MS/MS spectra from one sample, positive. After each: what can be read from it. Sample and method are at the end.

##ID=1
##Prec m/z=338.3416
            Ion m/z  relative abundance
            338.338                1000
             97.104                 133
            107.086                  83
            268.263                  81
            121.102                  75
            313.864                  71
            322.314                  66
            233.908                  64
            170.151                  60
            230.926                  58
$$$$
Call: No confident formula. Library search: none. Retention 11.4 min.

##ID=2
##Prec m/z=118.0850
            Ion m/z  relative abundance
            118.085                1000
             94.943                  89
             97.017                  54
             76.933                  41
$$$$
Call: The ion is C5H12NO2+. A better scan would help confirm this. Retention 11.2 min.

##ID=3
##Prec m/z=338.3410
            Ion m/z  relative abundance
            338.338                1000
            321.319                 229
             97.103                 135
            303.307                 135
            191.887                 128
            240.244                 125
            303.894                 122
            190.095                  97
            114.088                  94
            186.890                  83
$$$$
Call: Best ion formula, uncertain: C22H44NO+. Retention 11.4 min.

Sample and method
Species: Citrus sinensis
Mass spectrometer: maXis 4G
Preparation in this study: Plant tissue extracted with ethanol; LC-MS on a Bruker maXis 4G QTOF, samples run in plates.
Genotype: rootstock: Cleopatra Mandarin
Material: Leaf
Strain: Temple
Hlb disease rating: 3
Study: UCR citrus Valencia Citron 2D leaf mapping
